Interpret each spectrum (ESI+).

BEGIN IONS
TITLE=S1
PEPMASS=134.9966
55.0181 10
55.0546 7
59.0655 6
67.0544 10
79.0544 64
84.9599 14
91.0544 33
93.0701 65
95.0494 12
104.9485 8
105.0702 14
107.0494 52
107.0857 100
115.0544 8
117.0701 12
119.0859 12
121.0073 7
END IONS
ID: Low-mass fragments fit 55.0181 C3H3O+. RT 6.5 min.

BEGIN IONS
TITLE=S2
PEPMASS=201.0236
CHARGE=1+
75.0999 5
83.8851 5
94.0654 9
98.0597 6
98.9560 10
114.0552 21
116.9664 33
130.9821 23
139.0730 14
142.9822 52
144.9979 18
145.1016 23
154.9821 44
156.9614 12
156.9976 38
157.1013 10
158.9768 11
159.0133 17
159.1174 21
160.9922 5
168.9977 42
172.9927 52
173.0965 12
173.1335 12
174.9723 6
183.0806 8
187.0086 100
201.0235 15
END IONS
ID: Neutral losses: C2H4 to 172.9927, CH4O to 168.9977, C2H2O to 159.0133, C2H6O to 154.9821. RT 6.6 min.

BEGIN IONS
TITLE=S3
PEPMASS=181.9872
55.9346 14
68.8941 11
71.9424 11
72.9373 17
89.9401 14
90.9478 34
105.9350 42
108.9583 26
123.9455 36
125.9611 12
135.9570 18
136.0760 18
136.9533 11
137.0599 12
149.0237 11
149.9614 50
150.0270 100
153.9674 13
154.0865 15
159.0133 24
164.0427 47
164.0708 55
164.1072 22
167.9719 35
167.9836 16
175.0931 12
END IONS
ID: Likely inorganic or metal-containing ion. RT 6.5 min.

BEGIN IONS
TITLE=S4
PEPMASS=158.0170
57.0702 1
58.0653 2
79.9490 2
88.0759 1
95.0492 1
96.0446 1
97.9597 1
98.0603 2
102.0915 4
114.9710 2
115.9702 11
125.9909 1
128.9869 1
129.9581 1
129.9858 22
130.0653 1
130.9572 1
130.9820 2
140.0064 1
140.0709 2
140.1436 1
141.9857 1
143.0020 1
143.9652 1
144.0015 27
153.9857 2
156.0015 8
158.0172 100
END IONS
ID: Likely metal adduct ion. RT 6.5 min.

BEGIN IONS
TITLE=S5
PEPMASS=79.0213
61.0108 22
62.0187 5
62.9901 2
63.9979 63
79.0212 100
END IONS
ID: C2H6OS, seen as [M+H]+; assigned to Dimethyl sulfoxide, C[S+](C)[O-]. RT 6.6 min.
Chance of each structure for C2H6OS [M+H]+: Dimethyl sulfoxide, C[S+](C)[O-] 0.90; other 0.10
Annotated peaks: 61.0108 C2H5S+ loss of H2O; 79.0212 C2H7OS+ precursor

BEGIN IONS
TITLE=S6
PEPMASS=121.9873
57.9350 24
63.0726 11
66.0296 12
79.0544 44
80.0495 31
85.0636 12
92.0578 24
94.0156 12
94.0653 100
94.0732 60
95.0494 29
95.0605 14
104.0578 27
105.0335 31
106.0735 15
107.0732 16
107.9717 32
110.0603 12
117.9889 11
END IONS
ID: Unassigned. RT 6.5 min.

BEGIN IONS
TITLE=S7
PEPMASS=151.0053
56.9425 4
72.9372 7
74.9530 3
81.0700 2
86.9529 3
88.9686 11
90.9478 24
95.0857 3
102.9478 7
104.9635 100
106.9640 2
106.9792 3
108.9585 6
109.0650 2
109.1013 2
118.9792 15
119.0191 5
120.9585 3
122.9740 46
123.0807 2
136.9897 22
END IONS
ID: Likely inorganic or metal-containing ion. RT 6.5 min.

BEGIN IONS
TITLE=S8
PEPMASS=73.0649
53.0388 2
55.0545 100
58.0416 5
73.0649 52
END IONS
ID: Likely formula C4H8O ([M+H]+, ion C4H9O+). Likely class: Organooxygen compounds. RT 6.7 min.
Chance of each structure for C4H8O [M+H]+: Butanone, CCC(C)=O 0.47; 2-methylpropanal, CC(C)C=O 0.11; other 0.42
Annotated peaks: 55.0545 C4H7+ loss of H2O; 73.0649 C4H9O+ precursor

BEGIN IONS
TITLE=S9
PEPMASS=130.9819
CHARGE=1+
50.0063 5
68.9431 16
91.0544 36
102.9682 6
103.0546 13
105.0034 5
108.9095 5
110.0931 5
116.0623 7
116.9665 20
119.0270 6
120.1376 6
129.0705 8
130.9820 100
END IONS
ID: Not annotated. RT 6.5 min.

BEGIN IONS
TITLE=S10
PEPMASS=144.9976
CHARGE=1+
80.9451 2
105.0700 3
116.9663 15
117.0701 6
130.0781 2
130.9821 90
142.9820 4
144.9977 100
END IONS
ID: Likely inorganic or metal-containing ion. RT 6.5 min.

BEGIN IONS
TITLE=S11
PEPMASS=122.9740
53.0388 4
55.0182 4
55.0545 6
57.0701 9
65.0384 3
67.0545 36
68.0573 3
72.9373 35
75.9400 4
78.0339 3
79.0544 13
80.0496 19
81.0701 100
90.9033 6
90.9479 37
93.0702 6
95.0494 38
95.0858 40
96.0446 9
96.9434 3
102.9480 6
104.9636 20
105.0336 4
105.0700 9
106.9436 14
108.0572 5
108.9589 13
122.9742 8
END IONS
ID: Neutral losses: H2O to 104.9636, CH4O to 90.9479. RT 6.6 min.

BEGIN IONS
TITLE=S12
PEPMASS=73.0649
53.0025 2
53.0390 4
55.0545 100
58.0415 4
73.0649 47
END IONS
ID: Likely formula C4H8O ([M+H]+, ion C4H9O+). Likely class: Organooxygen compounds. RT 6.5 min.
Chance of each structure for C4H8O [M+H]+: Butanone, CCC(C)=O 0.47; 2-methylpropanal, CC(C)C=O 0.11; other 0.42
Annotated peaks: 55.0545 C4H7+ loss of H2O; 73.0649 C4H9O+ precursor

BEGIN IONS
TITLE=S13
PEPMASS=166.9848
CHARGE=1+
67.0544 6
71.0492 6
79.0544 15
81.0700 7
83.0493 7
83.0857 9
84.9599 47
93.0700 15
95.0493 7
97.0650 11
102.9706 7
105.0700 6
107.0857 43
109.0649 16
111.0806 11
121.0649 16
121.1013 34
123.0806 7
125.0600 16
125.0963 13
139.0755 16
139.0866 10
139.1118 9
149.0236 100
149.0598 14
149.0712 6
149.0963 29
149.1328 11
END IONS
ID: Unknown. RT 6.6 min.

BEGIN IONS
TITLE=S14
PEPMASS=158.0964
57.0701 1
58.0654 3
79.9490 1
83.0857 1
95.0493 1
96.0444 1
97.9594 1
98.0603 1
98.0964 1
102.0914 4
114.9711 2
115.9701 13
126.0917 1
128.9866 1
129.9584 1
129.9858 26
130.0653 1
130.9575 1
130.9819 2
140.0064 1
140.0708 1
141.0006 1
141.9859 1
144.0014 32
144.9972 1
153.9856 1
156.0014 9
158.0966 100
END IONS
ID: Tentative composition C11H12N+. This spectrum alone may not be enough to confirm it. RT 6.5 min.

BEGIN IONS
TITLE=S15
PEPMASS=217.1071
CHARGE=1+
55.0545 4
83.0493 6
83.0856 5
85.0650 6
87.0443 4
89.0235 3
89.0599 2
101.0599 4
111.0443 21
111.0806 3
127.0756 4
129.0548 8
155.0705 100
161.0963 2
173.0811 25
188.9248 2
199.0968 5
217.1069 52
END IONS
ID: Tentatively Lactone G (AA-DEG), O=C1CCCCC(=O)OCCOCCO1 or a related isomer (C10H16O5, [M+H]+). RT 6.6 min.
Chance of each structure for C10H16O5 [M+H]+: Lactone G (AA-DEG), O=C1CCCCC(=O)OCCOCCO1 0.46; other 0.54
Annotated peaks: 55.0545 C4H7+; 83.0493 C5H7O+; 83.0856 C6H11+; 85.0650 C5H9O+; 111.0443 C6H7O2+; 127.0756 C7H11O2+ loss of C3H6O3; 129.0548 C6H9O3+ loss of C4H8O2; 155.0705 C8H11O3+ loss of C2H6O2; 173.0811 C8H13O4+ loss of C2H4O; 199.0968 C10H15O4+ loss of H2O; 217.1069 C10H17O5+ precursor

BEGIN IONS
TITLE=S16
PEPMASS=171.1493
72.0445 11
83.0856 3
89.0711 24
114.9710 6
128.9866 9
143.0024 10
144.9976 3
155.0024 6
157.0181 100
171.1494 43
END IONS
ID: Tentative composition C9H19N2O+. Some main peaks are unassigned, so the spectrum may be mixed. RT 6.6 min.

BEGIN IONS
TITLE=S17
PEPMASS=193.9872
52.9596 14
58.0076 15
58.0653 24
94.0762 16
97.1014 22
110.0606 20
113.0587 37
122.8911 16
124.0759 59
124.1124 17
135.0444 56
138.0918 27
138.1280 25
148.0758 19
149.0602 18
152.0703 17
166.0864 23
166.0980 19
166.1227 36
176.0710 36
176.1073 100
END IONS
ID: No annotation. RT 6.6 min.

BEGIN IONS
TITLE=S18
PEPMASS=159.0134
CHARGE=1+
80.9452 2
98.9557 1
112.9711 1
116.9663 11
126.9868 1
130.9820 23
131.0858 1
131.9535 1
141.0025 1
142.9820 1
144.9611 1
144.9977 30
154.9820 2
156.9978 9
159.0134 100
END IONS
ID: Likely inorganic or metal-containing ion. A better scan would help confirm this. RT 6.6 min.

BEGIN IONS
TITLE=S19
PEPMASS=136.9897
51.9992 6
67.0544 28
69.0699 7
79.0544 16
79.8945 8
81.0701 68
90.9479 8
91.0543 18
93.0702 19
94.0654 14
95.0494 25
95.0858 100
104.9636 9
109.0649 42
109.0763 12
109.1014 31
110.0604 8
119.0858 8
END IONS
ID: Likely iron adduct ion: FeC2H9O3+. A better scan would help confirm this. RT 6.5 min.

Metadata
Acquired on: Q Exactive HF
Setting: river, Luxembourg monitoring
Method: LC-HRMS Q Exactive HF, positive mode
Extract: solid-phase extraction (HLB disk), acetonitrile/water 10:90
Material: river surface water
Title: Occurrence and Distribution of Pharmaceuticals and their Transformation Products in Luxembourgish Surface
